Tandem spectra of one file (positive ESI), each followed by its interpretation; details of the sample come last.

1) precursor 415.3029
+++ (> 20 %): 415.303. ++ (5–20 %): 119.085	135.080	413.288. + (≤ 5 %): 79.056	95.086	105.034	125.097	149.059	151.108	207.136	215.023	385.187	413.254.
Low-mass fragments fit 95.086 C7H11+, 79.056 C6H7+. Formula: undetermined. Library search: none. Elutes at 334 s.

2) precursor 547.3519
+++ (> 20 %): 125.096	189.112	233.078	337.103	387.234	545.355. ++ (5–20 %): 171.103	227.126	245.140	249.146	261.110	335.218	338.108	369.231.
Best ion formula, uncertain: C28H51O10+. A better scan would help confirm this. Elutes at 338 s.

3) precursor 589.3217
+++ (> 20 %): 125.097 [C8H13O+]	171.101 [C9H15O3+]	189.112 [C9H17O4+]	213.111 [C11H17O4+]	227.127 [C12H19O4+]	228.129	383.206 [C20H31O7+]	397.221 [C21H33O7+ (C8H16O5 lost)]	401.216 [C20H33O8+ (C9H16O4 lost)]	415.233 [C21H35O8+ (C8H14O4 lost)]. ++ (5–20 %): 157.086 [C8H13O3+]	175.097 [C8H15O4+]	245.139 [C12H21O5+]	571.310 [C29H47O11+ (H2O lost)].
Best ion formula, uncertain: C29H49O12+. Elutes at 339 s.

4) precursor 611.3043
+++ (> 20 %): 611.305 [C29H48NaO12+ (precursor)]. ++ (5–20 %): 211.094 [C9H16NaO4+]	227.125 [C10H20NaO4+]	423.198	424.204	437.215	609.332. + (≤ 5 %): 189.111 [C9H17O4+]	213.111	337.103	365.134	383.170	608.376	609.375.
Best ion formula, uncertain: C29H48NaO12+. Elutes at 339 s.

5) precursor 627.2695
+++ (> 20 %): 133.085	213.111	227.127 [C12H19O4+]	337.105	439.163	457.174 [C27H25N2O5+ (C9H14O3 lost)]	624.035	625.344	627.267 [C36H39N2O8+ (precursor)]. ++ (5–20 %): 177.112	453.180 [C28H25N2O4+ (C8H14O4 lost)]	542.011	624.312	625.040.
Best ion formula, uncertain: C36H39N2O8+. Another ion of the same compound would help confirm this. Elutes at 340 s.

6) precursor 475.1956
+++ (> 20 %): 149.059 [C9H9O2+]. ++ (5–20 %): 105.034 [C7H5O+]	150.063	163.074 [C10H11O2+]	429.336	473.305. + (≤ 5 %): 257.099	430.340.
Likely formula C25H30O9 ([M+H]+, ion C25H31O9+). Likely class: Benzene and substituted derivatives. Another ion of the same compound would help confirm this. Elutes at 341 s.

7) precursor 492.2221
+++ (> 20 %): 105.033 [C7H5O+]	149.059 [C9H9O2+]	163.074	233.077	277.068 [C14H13O6+]	381.092. ++ (5–20 %): 129.052	149.024 [C8H5O3+]	150.065	164.078	193.085 [C11H13O3+]	249.116	489.289	489.337.
Likely formula C25H30O9 ([M+NH4]+, ion C25H34NO9+). Likely class: Benzene and substituted derivatives. Another ion of the same compound would help confirm this. Elutes at 343 s.

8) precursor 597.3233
+++ (> 20 %): 409.219	597.324 [C29H50NaO11+ (precursor)]. ++ (5–20 %): 211.094 [C9H16NaO4+]	437.213 [C21H34NaO8+ (C8H16O3 lost)]	595.342. + (≤ 5 %): 125.095	183.100	189.112 [C9H17O4+]	227.126	351.213	371.211 [C19H31O7+]	387.235	410.219	594.329.
Best ion formula, uncertain: C29H50NaO11+. Elutes at 344 s.

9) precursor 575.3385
+++ (> 20 %): 97.101 [C7H13+]	125.095 [C8H13O+]	171.101 [C9H15O3+]	189.111 [C9H17O4+]	227.126 [C12H19O4+]	228.131	245.138 [C12H21O5+]	261.109	337.101	338.106	365.134	369.227 [C20H33O6+]	387.239 [C20H35O7+ (C9H16O4 lost)]. ++ (5–20 %): 557.332 [C29H49O10+ (H2O lost)].
Best ion formula, uncertain: C29H51O11+. Elutes at 346 s.

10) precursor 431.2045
+++ (> 20 %): 107.085 [C8H11+]	119.085 [C9H11+]	133.064 [C9H9O+]	135.080 [C9H11O+]. ++ (5–20 %): 91.053 [C7H7+]	105.069 [C8H9+]	111.044 [C6H7O2+]	120.088	129.056 [C6H9O3+]	134.069	136.083	147.065 [C6H11O4+]	429.274. + (≤ 5 %): 371.207.
Best ion formula, uncertain: C24H31O7+. Elutes at 348 s.

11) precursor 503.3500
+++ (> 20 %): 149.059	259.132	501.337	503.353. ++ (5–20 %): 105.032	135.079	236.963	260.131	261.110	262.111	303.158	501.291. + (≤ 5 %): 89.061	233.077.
Low-mass fragments fit 89.061 C4H9O2+. Formula candidates: C29H47N2O5+ (score 0.18, explains 79%). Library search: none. Elutes at 348 s.

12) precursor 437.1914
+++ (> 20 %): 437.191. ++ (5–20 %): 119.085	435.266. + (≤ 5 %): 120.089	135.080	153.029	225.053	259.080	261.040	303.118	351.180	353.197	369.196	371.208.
Best ion formula, uncertain: C24H30NaO6+. A better scan would help confirm this. Elutes at 349 s.

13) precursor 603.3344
+++ (> 20 %): 125.095 [C8H13O+]	171.100 [C9H15O3+]	189.111 [C9H17O4+]	227.126 [C12H19O4+]	397.220 [C21H33O7+]	415.230 [C21H35O8+ (C9H16O4 lost)]. ++ (5–20 %): 97.101 [C7H13+]	153.090 [C9H13O2+]	228.130	379.208	398.224	416.234	567.317 [C30H47O10+ (2 H2O lost)]	585.325 [C30H49O11+ (H2O lost)].
Best ion formula, uncertain: C30H51O12+. Another ion of the same compound would help confirm this. Elutes at 350 s.

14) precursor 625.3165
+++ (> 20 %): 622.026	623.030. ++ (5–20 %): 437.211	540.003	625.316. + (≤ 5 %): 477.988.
Best ion formula, uncertain: C30H50NaO12+. A better scan would help confirm this. Much of the strong signal is not assigned to this ion. Elutes at 351 s.

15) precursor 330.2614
+++ (> 20 %): 105.033 [C7H5O+]	149.059 [C9H9O2+ (C9H27NO2 lost)]. ++ (5–20 %): 81.071 [C6H9+]	91.055 [C7H7+]	93.069 [C7H9+]	105.072 [C8H9+]	107.085 [C8H11+]	109.100 [C8H13+]	119.085 [C9H11+]	121.100 [C9H13+]	155.068	229.072	247.084. + (≤ 5 %): 95.086 [C7H11+].
Likely formula C18H32O4 ([M+NH4]+, ion C18H36NO4+). Elutes at 353 s.

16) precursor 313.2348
+++ (> 20 %): 105.033 [C7H5O+]	149.059 [C9H9O2+ (C9H24O2 lost)]. ++ (5–20 %): 95.086 [C7H11+]	105.070 [C8H9+]	107.085 [C8H11+]	109.101 [C8H13+]	121.100 [C9H13+ (C9H20O4 lost)]	123.115	133.099	137.095 [C9H13O+ (C9H20O3 lost)]	147.116 [C11H15+ (C7H18O4 lost)]	179.141	277.213	295.223.
Composition C18H33O4+; not identified further. A better scan would help confirm this. Elutes at 356 s.

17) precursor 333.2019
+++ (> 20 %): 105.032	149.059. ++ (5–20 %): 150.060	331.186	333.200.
Best ion formula, uncertain: C18H30NaO4+. Another ion of the same compound would help confirm this. Elutes at 358 s.

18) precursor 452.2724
+++ (> 20 %): 311.255 [C19H35O3+ (C2H8NO4P lost)]. ++ (5–20 %): 83.085 [C6H11+]	95.085 [C7H11+]	107.086 [C8H11+]	109.099	121.100 [C9H13+]	135.118 [C10H15+]	149.059 [C9H9O2+]	164.981	197.187	312.258	391.275	449.247	449.282.
Best ion formula, uncertain: C21H43NO7P+. A better scan would help confirm this. Elutes at 359 s.

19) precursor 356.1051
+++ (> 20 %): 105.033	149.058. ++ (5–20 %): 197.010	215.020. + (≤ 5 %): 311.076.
Formula candidates: C12H19N3NaO8+ (score 0.12, explains 92%). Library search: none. Elutes at 364 s.

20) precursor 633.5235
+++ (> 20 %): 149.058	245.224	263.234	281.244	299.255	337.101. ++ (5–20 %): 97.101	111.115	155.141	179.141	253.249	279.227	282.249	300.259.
Best ion formula, uncertain: C36H73O8+. A better scan would help confirm this. Much of the strong signal is not assigned to this ion. Elutes at 367 s.

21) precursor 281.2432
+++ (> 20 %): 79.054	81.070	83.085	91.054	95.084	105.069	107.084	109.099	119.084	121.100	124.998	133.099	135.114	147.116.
Formula: undetermined. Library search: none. Elutes at 373 s.

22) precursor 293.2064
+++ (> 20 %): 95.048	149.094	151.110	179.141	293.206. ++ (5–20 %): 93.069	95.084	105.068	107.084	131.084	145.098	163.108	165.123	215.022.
Formula: undetermined. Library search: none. Elutes at 375 s.

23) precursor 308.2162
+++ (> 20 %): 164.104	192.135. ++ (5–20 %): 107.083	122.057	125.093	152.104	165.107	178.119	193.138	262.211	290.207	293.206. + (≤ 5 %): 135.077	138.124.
Losses from the precursor: H2O to 290.207, CH2O2 to 262.211. Formula: undetermined. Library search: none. Elutes at 380 s.

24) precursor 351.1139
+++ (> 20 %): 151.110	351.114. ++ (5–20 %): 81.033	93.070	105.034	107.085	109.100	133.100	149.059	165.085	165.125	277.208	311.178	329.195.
Formula candidates: C11H19N4O9+ (score 0.08, explains 76%). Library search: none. Elutes at 381 s.

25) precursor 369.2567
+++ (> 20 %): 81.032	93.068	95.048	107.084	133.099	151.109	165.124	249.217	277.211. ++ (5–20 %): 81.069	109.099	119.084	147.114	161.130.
Formula: undetermined. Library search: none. Elutes at 385 s.

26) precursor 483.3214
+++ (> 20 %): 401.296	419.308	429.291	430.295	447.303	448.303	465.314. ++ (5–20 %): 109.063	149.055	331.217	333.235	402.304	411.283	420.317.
Losses from the precursor: H2O to 465.314, 2 H2O to 447.303, 3 H2O to 429.291, CH2O2 + H2O to 419.308. Formula candidates: C22H48N2O7P+ (score 0.29, explains 93%); C27H44N2NaO4+ (score 0.09, explains 96%). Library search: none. Elutes at 387 s.

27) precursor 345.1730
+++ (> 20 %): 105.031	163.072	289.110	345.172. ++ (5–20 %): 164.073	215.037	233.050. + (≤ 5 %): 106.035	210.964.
Best ion formula, uncertain: C20H25O5+. This spectrum alone may not be enough to confirm it. Elutes at 388 s.

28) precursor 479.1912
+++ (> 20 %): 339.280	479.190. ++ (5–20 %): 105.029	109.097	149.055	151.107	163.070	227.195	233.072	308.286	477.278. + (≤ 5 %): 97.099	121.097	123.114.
Formula: undetermined. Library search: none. Elutes at 399 s.

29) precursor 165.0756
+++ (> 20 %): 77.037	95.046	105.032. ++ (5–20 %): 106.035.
Formula candidates: C7H9N4O+ (score 0.26, explains 72%). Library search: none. Elutes at 409 s.

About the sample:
Sample origin: Homo sapiens
Acquired on: maXis
Preparation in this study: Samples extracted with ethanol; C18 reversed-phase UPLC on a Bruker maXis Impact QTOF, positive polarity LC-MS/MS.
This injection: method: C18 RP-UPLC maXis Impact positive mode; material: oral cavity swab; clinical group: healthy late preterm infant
